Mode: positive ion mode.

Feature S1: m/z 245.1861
81.0711 (Intensität 74)
83.0504 (Intensität 69)
84.0450 (Intensität 211) "C4H6NO+"
85.0297 (Intensität 70)
86.0978 (Intensität 72)
90.0927 (Intensität 72)
99.0446 (Intensität 197) "C5H7O2+"
100.1125 (Intensität 923) "C6H14N+"
109.0660 (Intensität 77)
118.0865 (Intensität 433) "C5H12NO2+"
124.0871 (Intensität 153)
130.0500 (Intensität 171) "C5H8NO3+"
173.0144 (Intensität 145)
178.9999 (Intensität 144)
181.0975 (Intensität 110)
184.0965 (Intensität 158)
191.0249 (Intensität 87)
200.1305 (Intensität 83)
209.1651 (Intensität 194) "C12H21N2O+"
213.0852 (Intensität 195)
230.1057 (Intensität 89)
245.1855 (Intensität 999) "C12H25N2O3+ precursor"
ID: Best ion formula, uncertain: C12H25N2O3+. Confidence 0.88. RT = 0.5 min

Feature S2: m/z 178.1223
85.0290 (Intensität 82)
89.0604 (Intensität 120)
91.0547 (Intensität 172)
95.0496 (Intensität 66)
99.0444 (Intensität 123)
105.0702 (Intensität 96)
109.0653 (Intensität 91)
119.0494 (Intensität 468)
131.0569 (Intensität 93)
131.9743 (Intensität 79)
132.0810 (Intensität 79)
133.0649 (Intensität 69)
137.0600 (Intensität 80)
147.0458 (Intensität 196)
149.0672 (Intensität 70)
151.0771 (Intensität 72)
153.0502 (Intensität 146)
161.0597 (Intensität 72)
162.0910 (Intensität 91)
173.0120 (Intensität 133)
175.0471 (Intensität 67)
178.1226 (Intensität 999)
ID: Likely formula C11H15NO ([M+H]+, ion C11H16NO+). RT = 0.5 min

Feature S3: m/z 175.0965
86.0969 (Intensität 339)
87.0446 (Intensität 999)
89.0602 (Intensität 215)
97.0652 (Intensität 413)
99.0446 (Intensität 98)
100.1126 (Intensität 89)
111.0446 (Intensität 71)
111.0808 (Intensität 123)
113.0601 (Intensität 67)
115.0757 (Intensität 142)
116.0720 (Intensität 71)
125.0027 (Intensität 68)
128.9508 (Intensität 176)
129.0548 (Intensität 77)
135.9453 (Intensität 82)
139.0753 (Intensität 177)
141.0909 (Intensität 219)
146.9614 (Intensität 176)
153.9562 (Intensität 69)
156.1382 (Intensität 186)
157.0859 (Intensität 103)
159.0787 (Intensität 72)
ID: Losses from the precursor: H2O to 157.0859, 2 H2O to 139.0753, C2H4O2 to 115.0757, CH2O2 + H2O to 111.0808. Fragments with one fitting formula: 157.0859 C8H13O3+, 129.0548 C6H9O3+, 115.0757 C6H11O2+, 113.0601 C6H9O2+, 111.0808 C7H11O+, 99.0446 C5H7O2+, 97.0652 C6H9O+, 89.0602 C4H9O2+, 87.0446 C4H7O2+. RT = 0.6 min

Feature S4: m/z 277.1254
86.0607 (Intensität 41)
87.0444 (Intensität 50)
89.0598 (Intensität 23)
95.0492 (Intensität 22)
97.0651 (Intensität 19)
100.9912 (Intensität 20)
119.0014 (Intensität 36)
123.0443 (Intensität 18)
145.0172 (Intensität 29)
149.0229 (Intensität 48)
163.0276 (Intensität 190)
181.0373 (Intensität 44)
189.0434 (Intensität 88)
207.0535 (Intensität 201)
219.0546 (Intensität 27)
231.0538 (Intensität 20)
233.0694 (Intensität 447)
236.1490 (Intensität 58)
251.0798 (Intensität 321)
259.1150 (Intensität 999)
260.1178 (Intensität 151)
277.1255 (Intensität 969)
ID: Losses from the precursor: H2O to 259.1150. Fragments with one fitting formula: 87.0444 C4H7O2+. RT = 0.6 min

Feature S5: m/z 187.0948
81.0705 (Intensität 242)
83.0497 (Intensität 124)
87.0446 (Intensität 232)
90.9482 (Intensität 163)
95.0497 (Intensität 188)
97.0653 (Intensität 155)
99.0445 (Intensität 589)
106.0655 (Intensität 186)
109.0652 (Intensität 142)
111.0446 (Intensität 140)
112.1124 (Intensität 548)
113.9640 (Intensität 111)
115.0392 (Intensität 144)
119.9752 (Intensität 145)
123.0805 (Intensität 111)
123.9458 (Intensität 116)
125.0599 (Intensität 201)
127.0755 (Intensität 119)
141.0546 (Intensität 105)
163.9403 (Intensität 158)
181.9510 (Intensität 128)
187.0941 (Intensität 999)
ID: Fragments with one fitting formula: 141.0546 C7H9O3+, 127.0755 C7H11O2+, 125.0599 C7H9O2+, 123.0805 C8H11O+, 115.0392 C5H7O3+, 111.0446 C6H7O2+, 106.0655 C7H8N+. RT = 0.6 min

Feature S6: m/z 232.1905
81.0704 (Intensität 105) "C6H9+"
84.9603 (Intensität 98)
85.0289 (Intensität 297) "C4H5O2+"
86.0968 (Intensität 153) "C5H12N+"
95.0505 (Intensität 84)
97.0661 (Intensität 64)
98.0969 (Intensität 164) "C6H12N+"
99.0454 (Intensität 88)
113.0609 (Intensität 57)
114.0916 (Intensität 202) "C6H12NO+"
138.1293 (Intensität 59)
156.1382 (Intensität 999) "C9H18NO+"
157.1416 (Intensität 125)
163.0771 (Intensität 60)
181.0883 (Intensität 99)
188.1210 (Intensität 85)
199.0991 (Intensität 84)
214.1460 (Intensität 72)
214.1830 (Intensität 67)
215.0583 (Intensität 168)
215.0891 (Intensität 647)
232.1906 (Intensität 832) "C12H26NO3+ precursor"
ID: Likely formula C12H25NO3 ([M+H]+, ion C12H26NO3+). Confidence 0.74. RT = 0.8 min

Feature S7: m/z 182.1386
89.0602 (Intensität 293) "C4H9O2+"
90.9481 (Intensität 53)
95.0495 (Intensität 113) "C6H7O+"
95.0860 (Intensität 48)
98.0605 (Intensität 93)
99.0444 (Intensität 77) "C5H7O2+"
102.0917 (Intensität 57)
103.0757 (Intensität 999) "C5H11O2+"
104.0790 (Intensität 67)
109.0650 (Intensität 38)
113.9639 (Intensität 617)
123.0442 (Intensität 63)
123.0806 (Intensität 76)
131.9743 (Intensität 303)
133.0860 (Intensität 137) "C6H13O3+"
137.0598 (Intensität 48)
138.0910 (Intensität 48)
141.9585 (Intensität 128)
159.9690 (Intensität 168)
165.0916 (Intensität 53)
165.1121 (Intensität 325) "C7H17O4+"
166.0859 (Intensität 89)
ID: [M+NH4]+ of C7H16O4; best candidate, uncertain: Triethylene glycol monomethyl ether, COCCOCCOCCO. Confidence 0.65. RT = 0.8 min.
Ranked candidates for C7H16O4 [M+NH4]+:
- Triethylene glycol monomethyl ether, COCCOCCOCCO: 65%
- other: 35%

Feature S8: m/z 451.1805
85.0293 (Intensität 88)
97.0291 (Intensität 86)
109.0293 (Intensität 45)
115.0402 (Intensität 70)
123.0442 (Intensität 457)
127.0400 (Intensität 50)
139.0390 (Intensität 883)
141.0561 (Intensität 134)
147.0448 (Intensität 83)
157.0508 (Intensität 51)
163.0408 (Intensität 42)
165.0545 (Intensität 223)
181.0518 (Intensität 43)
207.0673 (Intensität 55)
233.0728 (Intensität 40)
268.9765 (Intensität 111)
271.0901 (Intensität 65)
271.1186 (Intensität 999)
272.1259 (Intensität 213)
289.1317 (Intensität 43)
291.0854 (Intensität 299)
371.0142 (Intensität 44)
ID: Losses from the precursor: C6H12O6 to 271.1186. Fragments with one fitting formula: 139.0390 C7H7O3+, 123.0442 C7H7O2+, 97.0291 C5H5O2+. RT = 0.7 min

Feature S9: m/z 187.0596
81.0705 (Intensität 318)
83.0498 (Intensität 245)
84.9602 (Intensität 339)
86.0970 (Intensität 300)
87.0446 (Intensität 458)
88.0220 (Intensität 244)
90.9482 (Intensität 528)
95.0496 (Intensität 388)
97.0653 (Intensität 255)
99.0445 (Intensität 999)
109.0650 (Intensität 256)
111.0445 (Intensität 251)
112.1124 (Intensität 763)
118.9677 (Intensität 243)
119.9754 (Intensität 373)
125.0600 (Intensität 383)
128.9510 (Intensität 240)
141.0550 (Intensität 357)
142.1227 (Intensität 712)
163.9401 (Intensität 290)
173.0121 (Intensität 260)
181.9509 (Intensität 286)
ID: Losses from the precursor: CH2O2 to 141.0550. Fragments with one fitting formula: 141.0550 C7H9O3+, 125.0600 C7H9O2+, 111.0445 C6H7O2+, 109.0650 C7H9O+, 99.0445 C5H7O2+, 97.0653 C6H9O+, 95.0496 C6H7O+, 87.0446 C4H7O2+, 83.0498 C5H7O+, 81.0705 C6H9+. RT = 0.5 min

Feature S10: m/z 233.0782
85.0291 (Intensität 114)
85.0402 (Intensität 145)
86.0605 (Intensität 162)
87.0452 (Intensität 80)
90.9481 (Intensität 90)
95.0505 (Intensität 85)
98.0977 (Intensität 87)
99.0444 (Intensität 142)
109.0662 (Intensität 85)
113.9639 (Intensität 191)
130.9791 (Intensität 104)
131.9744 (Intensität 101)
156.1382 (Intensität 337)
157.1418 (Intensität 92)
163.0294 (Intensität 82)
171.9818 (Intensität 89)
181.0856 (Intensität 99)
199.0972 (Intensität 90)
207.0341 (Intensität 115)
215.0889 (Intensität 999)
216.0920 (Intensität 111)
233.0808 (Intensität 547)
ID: Best ion formula, uncertain: C11H14NaO4+. A better scan would help confirm this. RT = 0.6 min

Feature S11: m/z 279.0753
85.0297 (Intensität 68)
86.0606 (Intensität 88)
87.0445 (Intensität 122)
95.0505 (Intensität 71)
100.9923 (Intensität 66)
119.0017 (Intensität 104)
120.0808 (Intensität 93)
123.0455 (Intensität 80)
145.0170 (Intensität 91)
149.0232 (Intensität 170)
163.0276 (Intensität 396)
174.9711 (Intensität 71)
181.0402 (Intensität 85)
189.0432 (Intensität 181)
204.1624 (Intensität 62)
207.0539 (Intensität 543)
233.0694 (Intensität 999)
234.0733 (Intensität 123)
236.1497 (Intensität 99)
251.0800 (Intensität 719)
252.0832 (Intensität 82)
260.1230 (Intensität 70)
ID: Losses from the precursor: CO to 251.0800, CH2O2 to 233.0694. Fragments with one fitting formula: 120.0808 C8H10N+, 87.0445 C4H7O2+, 86.0606 C4H8NO+. RT = 0.6 min

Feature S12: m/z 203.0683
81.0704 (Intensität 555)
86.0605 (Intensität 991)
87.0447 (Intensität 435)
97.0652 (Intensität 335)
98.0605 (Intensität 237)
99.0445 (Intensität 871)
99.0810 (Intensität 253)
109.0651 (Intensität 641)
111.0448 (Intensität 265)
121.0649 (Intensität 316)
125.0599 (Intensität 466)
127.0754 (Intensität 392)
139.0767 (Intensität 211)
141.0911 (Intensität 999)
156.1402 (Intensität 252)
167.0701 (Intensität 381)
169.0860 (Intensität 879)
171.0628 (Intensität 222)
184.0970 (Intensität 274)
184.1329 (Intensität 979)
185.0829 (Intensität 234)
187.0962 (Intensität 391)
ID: Best ion formula, uncertain: C7H16KO4+. Another ion of the same compound would help confirm this. Some main peaks are unassigned, so the spectrum may be mixed. RT = 0.8 min

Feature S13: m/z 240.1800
81.0711 (Intensität 33)
87.0446 (Intensität 219) "C4H7O2+"
89.0602 (Intensität 999) "C4H9O2+"
90.0634 (Intensität 120)
95.0496 (Intensität 55) "C6H7O+"
95.0867 (Intensität 37)
99.0445 (Intensität 57) "C5H7O2+"
107.0708 (Intensität 61) "C4H11O3+"
113.9652 (Intensität 34)
133.0860 (Intensität 482)
134.0909 (Intensität 85)
135.0818 (Intensität 34)
151.0962 (Intensität 60) "C6H15O4+"
175.0964 (Intensität 287)
177.1123 (Intensität 67) "C8H17O4+"
181.0491 (Intensität 49)
181.0879 (Intensität 34)
194.9461 (Intensität 41)
195.1226 (Intensität 774) "C8H19O5+"
196.1292 (Intensität 96)
223.0953 (Intensität 59)
223.1360 (Intensität 37)
ID: [M+NH4]+ of C10H22O5; best candidate, uncertain: 3,6,9,12-Tetraoxatetradecan-1-ol, CCOCCOCCOCCOCCO. Likely class: Organooxygen compounds. Confidence 0.70. RT = 0.8 min.
Ranked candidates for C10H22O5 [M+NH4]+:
- 3,6,9,12-Tetraoxatetradecan-1-ol, CCOCCOCCOCCOCCO: 70%
- other: 30%

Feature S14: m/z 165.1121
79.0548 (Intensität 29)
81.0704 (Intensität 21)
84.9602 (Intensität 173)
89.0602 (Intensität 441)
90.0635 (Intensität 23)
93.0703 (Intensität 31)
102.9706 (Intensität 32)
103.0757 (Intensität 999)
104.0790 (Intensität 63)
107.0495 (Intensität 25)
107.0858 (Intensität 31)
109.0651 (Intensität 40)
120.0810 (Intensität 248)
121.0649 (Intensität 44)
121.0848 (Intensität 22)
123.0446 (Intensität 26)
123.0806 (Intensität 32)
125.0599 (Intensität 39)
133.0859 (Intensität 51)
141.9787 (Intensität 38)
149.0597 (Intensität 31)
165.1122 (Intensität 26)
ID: Tentative formulas, best first: C7H17O4+ 0.63. Top candidate: [M+H]+ of C7H16O4. Assuming C7H17O4+: fragments: 133.0859 C6H13O3+, 103.0757 C5H11O2+, 89.0602 C4H9O2+. RT = 0.8 min

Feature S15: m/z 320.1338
83.0501 (Intensität 28)
85.0290 (Intensität 282) "C4H5O2+"
86.0975 (Intensität 32)
95.0503 (Intensität 21)
97.0298 (Intensität 82)
99.0451 (Intensität 59) "C5H7O2+"
109.0287 (Intensität 517) "C6H5O2+"
110.0329 (Intensität 36)
125.0247 (Intensität 82)
127.0406 (Intensität 88)
141.0546 (Intensität 892) "C7H9O3+"
142.0599 (Intensität 89)
145.0492 (Intensität 117) "C6H9O4+"
157.0513 (Intensität 69)
173.0139 (Intensität 27)
173.1310 (Intensität 66)
207.0337 (Intensität 21)
257.1122 (Intensität 24)
259.0900 (Intensität 42)
259.1151 (Intensität 999)
260.1189 (Intensität 244)
261.1228 (Intensität 37)
ID: Likely formula C13H18O8 ([M+NH4]+, ion C13H22NO8+). Likely class: Organooxygen compounds. A better scan would help confirm this. Confidence 0.93. RT = 0.6 min.
Ranked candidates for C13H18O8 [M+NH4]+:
- Methoxybenzenediol + O-Hex, COc1cc(O)ccc1OC1OC(CO)C(O)C(O)C1O: 23%
- COc1cc(O)cc(OC2OC(CO)C(O)C(O)C2O)c1: 12%
- Tachioside, COc1cc(OC2OC(CO)C(O)C(O)C2O)ccc1O: 11%
- COc1ccc(O)c(OC2OC(CO)C(O)C(O)C2O)c1: 6%
- COc1c(O)cccc1OC1OC(CO)C(O)C(O)C1O: 6%
- other: 42%

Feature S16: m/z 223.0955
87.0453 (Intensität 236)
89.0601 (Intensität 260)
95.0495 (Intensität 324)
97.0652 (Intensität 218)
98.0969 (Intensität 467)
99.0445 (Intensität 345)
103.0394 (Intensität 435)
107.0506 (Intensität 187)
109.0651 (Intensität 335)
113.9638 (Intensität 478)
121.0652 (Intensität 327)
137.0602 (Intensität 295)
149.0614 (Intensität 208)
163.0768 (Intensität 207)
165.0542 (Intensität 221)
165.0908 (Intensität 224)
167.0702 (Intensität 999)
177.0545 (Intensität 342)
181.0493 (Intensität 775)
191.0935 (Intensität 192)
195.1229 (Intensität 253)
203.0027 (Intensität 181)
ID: Best ion formula, uncertain: C12H15O4+. RT = 0.6 min

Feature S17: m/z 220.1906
85.0289 (Intensität 22)
86.0969 (Intensität 999) "C5H12N+"
87.0445 (Intensität 20)
87.1002 (Intensität 57)
91.0546 (Intensität 23)
97.0289 (Intensität 34)
97.0653 (Intensität 16)
119.0492 (Intensität 19)
121.0647 (Intensität 19)
125.0598 (Intensität 34)
129.0182 (Intensität 16)
133.0493 (Intensität 16)
139.0755 (Intensität 28)
143.0701 (Intensität 21)
149.0597 (Intensität 25)
157.0497 (Intensität 58)
167.0704 (Intensität 45)
181.0491 (Intensität 41)
185.0809 (Intensität 116)
203.0911 (Intensität 24)
204.0638 (Intensität 15)
220.1906 (Intensität 386) "C11H26NO3+ precursor"
ID: Likely formula C11H25NO3 ([M+H]+, ion C11H26NO3+). A better scan would help confirm this. Confidence 0.83. RT = 0.8 min

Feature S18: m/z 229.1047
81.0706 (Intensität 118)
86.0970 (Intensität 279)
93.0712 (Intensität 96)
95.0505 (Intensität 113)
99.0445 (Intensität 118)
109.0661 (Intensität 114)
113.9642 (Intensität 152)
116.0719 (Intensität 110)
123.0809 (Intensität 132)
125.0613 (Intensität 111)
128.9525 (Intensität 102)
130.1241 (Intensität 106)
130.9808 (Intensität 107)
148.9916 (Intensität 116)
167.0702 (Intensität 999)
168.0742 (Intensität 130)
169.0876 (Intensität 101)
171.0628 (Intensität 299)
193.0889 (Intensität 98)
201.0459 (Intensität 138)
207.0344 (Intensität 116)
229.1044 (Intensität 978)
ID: Fragments with one fitting formula: 86.0970 C5H12N+. RT = 0.7 min

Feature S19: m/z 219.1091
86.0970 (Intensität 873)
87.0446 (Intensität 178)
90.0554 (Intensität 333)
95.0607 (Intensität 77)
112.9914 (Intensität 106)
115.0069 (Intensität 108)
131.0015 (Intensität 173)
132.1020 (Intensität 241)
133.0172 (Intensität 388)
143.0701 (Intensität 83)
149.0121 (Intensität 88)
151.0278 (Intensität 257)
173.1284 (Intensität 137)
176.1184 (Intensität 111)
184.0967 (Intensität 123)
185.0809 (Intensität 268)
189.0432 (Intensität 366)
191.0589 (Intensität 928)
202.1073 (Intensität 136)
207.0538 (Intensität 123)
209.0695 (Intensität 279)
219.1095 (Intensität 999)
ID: Fragments with one fitting formula: 95.0607 C5H7N2+, 90.0554 C3H8NO2+, 87.0446 C4H7O2+, 86.0970 C5H12N+. RT = 0.7 min

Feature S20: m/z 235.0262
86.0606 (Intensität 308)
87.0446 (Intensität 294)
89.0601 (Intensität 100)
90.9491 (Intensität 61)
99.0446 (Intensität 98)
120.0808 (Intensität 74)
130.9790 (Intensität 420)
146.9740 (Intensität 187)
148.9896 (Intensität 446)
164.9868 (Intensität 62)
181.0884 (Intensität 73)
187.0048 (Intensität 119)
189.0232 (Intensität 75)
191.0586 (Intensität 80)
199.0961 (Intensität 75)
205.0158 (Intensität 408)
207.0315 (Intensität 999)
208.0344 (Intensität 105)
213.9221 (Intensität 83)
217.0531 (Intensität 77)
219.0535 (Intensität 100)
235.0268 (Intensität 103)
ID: Likely iron adduct ion: FeC7H15O5+. Confidence 0.87. RT = 0.7 min

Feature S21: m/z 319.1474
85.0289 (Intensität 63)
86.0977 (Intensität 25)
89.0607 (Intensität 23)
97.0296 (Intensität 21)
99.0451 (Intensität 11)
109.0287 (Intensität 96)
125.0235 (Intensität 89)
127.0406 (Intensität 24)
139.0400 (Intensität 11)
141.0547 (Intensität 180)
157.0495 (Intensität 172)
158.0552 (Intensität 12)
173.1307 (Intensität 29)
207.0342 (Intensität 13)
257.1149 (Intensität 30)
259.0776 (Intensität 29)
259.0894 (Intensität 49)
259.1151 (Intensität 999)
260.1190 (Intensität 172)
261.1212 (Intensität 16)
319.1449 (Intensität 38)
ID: Fragments with one fitting formula: 109.0287 C6H5O2+, 85.0289 C4H5O2+. RT = 0.6 min

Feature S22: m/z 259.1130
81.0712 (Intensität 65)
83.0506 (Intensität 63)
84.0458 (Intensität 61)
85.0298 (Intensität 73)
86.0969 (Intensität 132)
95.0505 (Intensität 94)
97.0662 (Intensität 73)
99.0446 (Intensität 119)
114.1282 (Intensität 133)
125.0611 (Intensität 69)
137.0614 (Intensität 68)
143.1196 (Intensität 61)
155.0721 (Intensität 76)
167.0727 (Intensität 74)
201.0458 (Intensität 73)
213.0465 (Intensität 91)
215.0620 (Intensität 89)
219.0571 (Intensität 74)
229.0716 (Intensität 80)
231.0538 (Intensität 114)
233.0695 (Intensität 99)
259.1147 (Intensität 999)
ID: Fragments with one fitting formula: 114.1282 C7H16N+, 99.0446 C5H7O2+, 86.0969 C5H12N+. RT = 0.6 min

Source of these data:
Source given for the study: environmental samples
Acquired on: Q Exactive
Study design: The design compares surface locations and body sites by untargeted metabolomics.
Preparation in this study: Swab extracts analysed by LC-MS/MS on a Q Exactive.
Area: Driver
Material: car surface swab
Data set: MS Human habitat Group 3
Keywords: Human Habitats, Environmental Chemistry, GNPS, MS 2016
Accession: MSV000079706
